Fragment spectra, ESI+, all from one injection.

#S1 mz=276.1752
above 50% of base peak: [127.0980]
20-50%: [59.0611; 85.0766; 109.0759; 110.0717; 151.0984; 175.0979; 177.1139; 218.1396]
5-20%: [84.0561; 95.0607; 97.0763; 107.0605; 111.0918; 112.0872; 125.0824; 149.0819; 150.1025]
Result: Low-mass fragments fit 111.0918 C6H11N2+, 97.0763 C5H9N2+, 85.0766 C4H9N2+, 59.0611 C2H7N2+. No formula scored well. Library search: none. Eluted at 12.0 min.

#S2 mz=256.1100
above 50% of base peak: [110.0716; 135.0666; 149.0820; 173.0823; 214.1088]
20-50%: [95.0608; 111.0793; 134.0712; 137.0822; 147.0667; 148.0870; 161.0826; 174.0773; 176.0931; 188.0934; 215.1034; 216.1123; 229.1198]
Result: Probably not a sample metabolite as such: magnesium adduct ion, MgC18H16+. Eluted at 12.0 min.

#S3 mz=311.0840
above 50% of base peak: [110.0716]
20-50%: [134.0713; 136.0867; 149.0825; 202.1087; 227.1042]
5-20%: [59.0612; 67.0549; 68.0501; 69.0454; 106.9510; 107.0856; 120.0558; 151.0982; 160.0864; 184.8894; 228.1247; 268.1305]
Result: Low-mass fragments fit 107.0856 C8H11+, 69.0454 C3H5N2+, 68.0501 C4H6N+, 67.0549 C5H7+, 59.0612 C2H7N2+. No formula scored well. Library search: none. Eluted at 12.1 min.

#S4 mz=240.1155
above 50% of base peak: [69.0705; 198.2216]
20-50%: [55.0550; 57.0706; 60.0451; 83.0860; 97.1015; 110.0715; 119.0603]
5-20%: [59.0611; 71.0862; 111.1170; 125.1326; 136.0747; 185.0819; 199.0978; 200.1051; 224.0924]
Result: Likely formula C13H18ClNO ([M+H]+, ion C13H19ClNO+). A better scan would help confirm this. Eluted at 12.1 min.
Peak formulas, by exact mass: m/z 55.0550 C4H7+; m/z 57.0706 C4H9+; m/z 60.0451 C2H6NO+; m/z 69.0705 C5H9+; m/z 71.0862 C5H11+; m/z 83.0860 C6H11+; m/z 97.1015 C7H13+; m/z 111.1170 C8H15+; m/z 125.1326 C9H17+; m/z 136.0747 C8H10NO+

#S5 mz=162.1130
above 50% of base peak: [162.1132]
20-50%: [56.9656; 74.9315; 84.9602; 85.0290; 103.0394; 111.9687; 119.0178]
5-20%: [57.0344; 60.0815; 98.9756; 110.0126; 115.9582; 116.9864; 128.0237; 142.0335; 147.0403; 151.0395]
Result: Best ion formula, uncertain: C7H16NO3+. Some main peaks are unassigned, so the spectrum may be mixed. Eluted at 12.2 min.

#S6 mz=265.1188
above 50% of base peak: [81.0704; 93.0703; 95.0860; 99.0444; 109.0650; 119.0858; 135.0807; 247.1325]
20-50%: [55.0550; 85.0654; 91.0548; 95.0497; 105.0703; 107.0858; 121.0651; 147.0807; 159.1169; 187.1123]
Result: Best ion formula, uncertain: C13H17N2O4+. A better scan would help confirm this. Eluted at 12.2 min.
Peak formulas, by exact mass: m/z 55.0550 C4H7+; m/z 81.0704 C6H9+; m/z 85.0654 C5H9O+; m/z 91.0548 C7H7+; m/z 93.0703 C7H9+; m/z 95.0497 C6H7O+; m/z 95.0860 C7H11+; m/z 99.0444 C5H7O2+; m/z 105.0703 C8H9+; m/z 107.0858 C8H11+; m/z 109.0650 C7H9O+; m/z 119.0858 C9H11+; m/z 121.0651 C8H9O+; m/z 135.0807 C9H11O+; m/z 147.0807 C10H11O+; m/z 159.1169 C12H15+
Ranked candidates for C13H16N2O4 [M+H]+: 0.17 Phenylacetylglutamine, NC(=O)CCC(NC(=O)Cc1ccccc1)C(=O)O; 0.83 other

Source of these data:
MS platform: Q Exactive Plus
Run type: blank
Data set: Swabbing Project Massive Documents data
Tags: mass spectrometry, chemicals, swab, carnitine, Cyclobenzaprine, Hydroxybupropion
